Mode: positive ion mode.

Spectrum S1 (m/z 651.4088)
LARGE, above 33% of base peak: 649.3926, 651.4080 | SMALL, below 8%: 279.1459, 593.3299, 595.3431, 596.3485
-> Tentative composition C34H60NaO10+. This scan alone may not settle the call. Eluted at 398 s.

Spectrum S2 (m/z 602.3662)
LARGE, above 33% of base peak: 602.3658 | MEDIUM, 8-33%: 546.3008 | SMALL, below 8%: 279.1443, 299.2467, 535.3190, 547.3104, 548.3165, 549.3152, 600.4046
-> Tentative formulas, best first: C29H52N3O10+ (score 0.21, explains 73%). Eluted at 381 s.

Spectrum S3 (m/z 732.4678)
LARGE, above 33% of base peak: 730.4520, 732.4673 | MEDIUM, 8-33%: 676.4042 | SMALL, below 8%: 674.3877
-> Mass differences fit C4H8 to 676.4042. Tentative formulas, best first: C41H66NO10+ (score 0.09, explains 75%). Eluted at 400 s.

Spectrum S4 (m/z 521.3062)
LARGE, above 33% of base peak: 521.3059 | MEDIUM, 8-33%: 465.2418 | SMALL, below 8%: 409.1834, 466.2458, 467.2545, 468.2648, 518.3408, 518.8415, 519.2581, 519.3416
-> Mass differences fit C4H8 to 465.2418. Tentative formulas, best first: C36H41O3+ (score 0.08, explains 36%). Eluted at 377 s.

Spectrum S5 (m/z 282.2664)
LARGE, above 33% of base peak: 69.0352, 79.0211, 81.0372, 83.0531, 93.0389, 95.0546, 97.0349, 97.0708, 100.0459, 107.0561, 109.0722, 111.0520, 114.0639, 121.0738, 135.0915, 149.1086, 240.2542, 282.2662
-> Mass differences fit C2H2O to 240.2542. Eluted at 357 s.

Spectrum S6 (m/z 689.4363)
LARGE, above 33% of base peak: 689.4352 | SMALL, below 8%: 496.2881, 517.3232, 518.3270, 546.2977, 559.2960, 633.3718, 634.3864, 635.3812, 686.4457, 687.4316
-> Tentative composition C34H67NaO10P+. This scan alone may not settle the call. Eluted at 379 s.

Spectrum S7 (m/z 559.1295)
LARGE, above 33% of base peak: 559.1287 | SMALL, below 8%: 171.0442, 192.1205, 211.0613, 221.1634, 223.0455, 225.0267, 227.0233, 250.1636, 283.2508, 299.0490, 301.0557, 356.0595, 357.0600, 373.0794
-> Tentative composition C26H25ClN6NaO3S+. This scan alone may not settle the call. Eluted at 374 s.
Ranked candidates for C26H25ClN6O3S [M+Na]+: N#CCCN(C1CCCC1)S(=O)(=O)c1ccc(Nc2ncc3c(n2)-c2ccc(Cl)cc2NC(=O)C3)cc1 (8%); [C-]#[N+]CCN(C1CCCC1)S(=O)(=O)c1ccc(Nc2ncc3c(n2)-c2ccc(Cl)cc2NC(=O)C3)cc1 (3%); none of these (89%)
Fragment ions: 221.1634 C11H19N5+•; 301.0557 C16H14ClN2S+; 559.1287 C26H25ClN6NaO3S+ precursor

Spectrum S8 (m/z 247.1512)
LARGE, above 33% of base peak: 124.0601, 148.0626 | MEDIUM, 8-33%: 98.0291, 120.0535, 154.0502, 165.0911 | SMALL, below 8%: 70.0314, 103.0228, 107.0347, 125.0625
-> No annotation. Eluted at 390 s.

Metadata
Source given for the study: Skin microbe isolates
Instrument: impact HD
Setting: human skin isolate
Medium: TSB
Extract: SPE HLB, 100% MeOH elution
Material: culture extract of skin isolate
Title: Human Skin Microbiome Isolates
MassIVE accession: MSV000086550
